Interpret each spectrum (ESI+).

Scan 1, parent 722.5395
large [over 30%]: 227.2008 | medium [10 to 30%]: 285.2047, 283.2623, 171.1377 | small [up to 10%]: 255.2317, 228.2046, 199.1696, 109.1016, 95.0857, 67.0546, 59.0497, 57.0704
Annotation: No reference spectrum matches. Candidate ion formulas, none certain: C38H76NO11+, score 0.55. Under C38H76NO11+: main product ions: 285.2047 C16H29O4+, 283.2623 C18H35O2+, 255.2317 C16H31O2+, 227.2008 C14H27O2+, 199.1696 C12H23O2+, 171.1377 C10H19O2+. Elutes at 561 s.

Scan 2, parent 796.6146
large [over 30%]: 227.2006 [C14H27O2+] | medium [10 to 30%]: 255.2316 [C16H31O2+], 199.1691 [C12H23O2+] | small [up to 10%]: 228.2039
Annotation: Tentatively CCCCCCCCCCCC(=O)OCCOCCOCCOCCOCCOCCOCCOCCOCCOC(=O)CCCCCCCCCCC or a related isomer (C42H82O12, [M+NH4]+). (p = 0.59). Elutes at 562 s.
Possible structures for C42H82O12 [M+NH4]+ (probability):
  CCCCCCCCCCCC(=O)OCCOCCOCCOCCOCCOCCOCCOCCOCCOC(=O)CCCCCCCCCCC (0.59)
  CCCCCCCCCCCCCC(=O)OCCOCCOCCOCCOCCOCCOCCOCCOCCOC(=O)CCCCCCCCC (in silico) (0.03)
  none of these (0.38)

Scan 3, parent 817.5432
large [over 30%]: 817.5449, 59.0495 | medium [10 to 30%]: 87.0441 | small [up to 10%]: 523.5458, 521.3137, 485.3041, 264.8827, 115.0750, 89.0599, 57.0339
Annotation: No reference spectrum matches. No formula scored well. Fragments with one fitting formula: 89.0599 C4H9O2+, 87.0441 C4H7O2+, 59.0495 C3H7O+, 57.0339 C3H5O+. Elutes at 562 s.

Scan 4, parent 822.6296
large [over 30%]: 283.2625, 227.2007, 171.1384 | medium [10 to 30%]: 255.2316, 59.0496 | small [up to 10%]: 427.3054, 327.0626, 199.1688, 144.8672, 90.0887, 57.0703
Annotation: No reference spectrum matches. No formula scored well. Fragments with one fitting formula: 171.1384 C10H19O2+, 59.0496 C3H7O+. Elutes at 562 s.

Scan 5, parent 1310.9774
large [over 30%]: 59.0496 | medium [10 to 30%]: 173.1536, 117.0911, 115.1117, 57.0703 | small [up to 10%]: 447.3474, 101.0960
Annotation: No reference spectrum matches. No formula scored well. Fragments with one fitting formula: 173.1536 C10H21O2+, 117.0911 C6H13O2+, 115.1117 C7H15O+, 59.0496 C3H7O+, 57.0703 C4H9+. Elutes at 563 s.

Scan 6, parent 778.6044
large [over 30%]: 283.2634 [C18H35O2+], 227.2005 [C14H27O2+], 59.0496 [C3H7O+] | medium [10 to 30%]: 255.2318 [C16H31O2+], 199.1692 [C12H23O2+], 171.1380 [C10H19O2+] | small [up to 10%]: 461.2660, 404.0432, 312.9738, 311.2962, 241.1804, 233.1749, 209.0080 [C9H5O6+], 189.9307, 173.1535 [C10H21O2+], 117.0908 [C6H13O2+], 107.9236, 97.9313, 89.0597, 81.0696, 64.0412, 57.0704 [C4H9+], 51.0701
Annotation: Best ion formula, uncertain: C42H84NO11+. Another ion of the same compound would help confirm this. (p = 0.77). Elutes at 564 s.

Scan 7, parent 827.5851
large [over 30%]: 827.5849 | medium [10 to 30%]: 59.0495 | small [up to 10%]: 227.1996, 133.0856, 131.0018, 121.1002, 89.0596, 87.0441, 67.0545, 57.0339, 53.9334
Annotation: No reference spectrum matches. No formula scored well. Fragments with one fitting formula: 89.0596 C4H9O2+, 87.0441 C4H7O2+, 67.0545 C5H7+, 59.0495 C3H7O+, 57.0339 C3H5O+. Often a marker: 89.0596 (polyethylene glycol unit); isomers are possible. Elutes at 566 s.

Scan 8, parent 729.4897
large [over 30%]: 729.4915 [precursor], 59.0496 [C3H7O+] | small [up to 10%]: 629.0057, 586.8206, 457.8463, 393.8269, 170.0610, 117.0912 [C6H13O2+], 95.0854 [C7H11+], 72.0931, 59.9779, 55.9756
Annotation: Likely formula C38H74O10 ([M+K]+, ion C38H74KO10+). Another ion of the same compound would help confirm this. (p = 0.86). Elutes at 566 s.

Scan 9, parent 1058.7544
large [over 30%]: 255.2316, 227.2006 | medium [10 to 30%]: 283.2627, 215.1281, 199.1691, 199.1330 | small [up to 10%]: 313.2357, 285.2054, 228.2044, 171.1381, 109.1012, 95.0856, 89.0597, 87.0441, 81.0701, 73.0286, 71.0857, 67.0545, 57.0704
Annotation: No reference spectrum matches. No formula scored well. Fragments with one fitting formula: 89.0597 C4H9O2+, 87.0441 C4H7O2+. Elutes at 567 s.

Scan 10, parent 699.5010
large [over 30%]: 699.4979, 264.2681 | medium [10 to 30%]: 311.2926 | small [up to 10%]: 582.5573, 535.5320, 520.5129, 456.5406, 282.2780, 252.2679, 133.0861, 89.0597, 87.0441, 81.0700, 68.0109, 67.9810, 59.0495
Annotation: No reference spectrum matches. No formula scored well. Fragments with one fitting formula: 89.0597 C4H9O2+, 87.0441 C4H7O2+, 81.0700 C6H9+, 59.0495 C3H7O+. Elutes at 567 s.

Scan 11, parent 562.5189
large [over 30%]: 280.2631 [C18H34NO+], 60.0448 [C2H6NO+] | medium [10 to 30%]: 298.2737 [C18H36NO2+], 262.2524 [C18H32N+] | small [up to 10%]: 544.5069, 447.3477, 324.2886 [C20H38NO2+], 311.2940, 306.2777, 281.2660, 265.2519, 263.2335, 109.1011 [C8H13+], 107.0854, 97.1010 [C7H13+], 95.0856 [C7H11+], 93.0699 [C7H9+], 83.0855 [C6H11+], 81.0699 [C6H9+], 69.0704 [C5H9+], 67.0545, 57.0703
Annotation: A weak lead: Cer 36:2;O3, C36H69NO4, [M+H-H2O]+. (p = 0.55). Elutes at 568 s.

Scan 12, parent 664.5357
large [over 30%]: 227.2007 [C14H27O2+] | medium [10 to 30%]: 283.2627 [C18H35O2+], 255.2317 [C16H31O2+], 199.1692 [C12H23O2+], 171.1380 [C10H19O2+] | small [up to 10%]: 228.2039, 57.0703
Annotation: Tentatively CCCCCCCCCCCCCCCC(=O)OCCOCCOCCOCCOCCOCCOC(=O)CCCCCCC or a related isomer (C36H70O9, [M+NH4]+). Class: Fatty Acyls. (p = 0.52). Elutes at 568 s.
Possible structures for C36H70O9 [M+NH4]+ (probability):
  CCCCCCCCCCCCCCCC(=O)OCCOCCOCCOCCOCCOCCOC(=O)CCCCCCC (0.29)
  CCCCCCCCCCCC(=O)OCCOCCOCCOCCOCCOCCOC(=O)CCCCCCCCCCC (0.28)
  CCCCCCCCCCCCCC(=O)OCCOCCOCCOCCOCCOCCOC(=O)CCCCCCCCC (in silico) (0.04)
  none of these (0.39)

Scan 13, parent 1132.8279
large [over 30%]: 283.2627 [C18H35O2+], 255.2317 [C16H31O2+], 227.2006 [C14H27O2+], 199.1691 [C12H23O2+] | small [up to 10%]: 284.2647, 256.2347, 228.2035, 133.0851, 107.0854, 95.0854 [C7H11+], 89.0596 [C4H9O2+], 87.0440, 81.0698 [C6H9+], 71.0857 [C5H11+], 67.0545, 57.0703 [C4H9+]
Annotation: Best ion formula, uncertain: C58H118NO19+. (p = 0.54). Elutes at 569 s.
Possible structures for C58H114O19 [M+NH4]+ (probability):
  CCCCCCCCCCCCCC(=O)OCCOCCOCCOCCOCCOCCOCCOCCOCCOCCOCCOCCOCCOCCOCCOCCOC(=O)CCCCCCCCCCC (in silico) (0.16)
  none of these (0.84)

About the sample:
Organism or sample type: Homo sapiens
Instrument: Q Exactive
Study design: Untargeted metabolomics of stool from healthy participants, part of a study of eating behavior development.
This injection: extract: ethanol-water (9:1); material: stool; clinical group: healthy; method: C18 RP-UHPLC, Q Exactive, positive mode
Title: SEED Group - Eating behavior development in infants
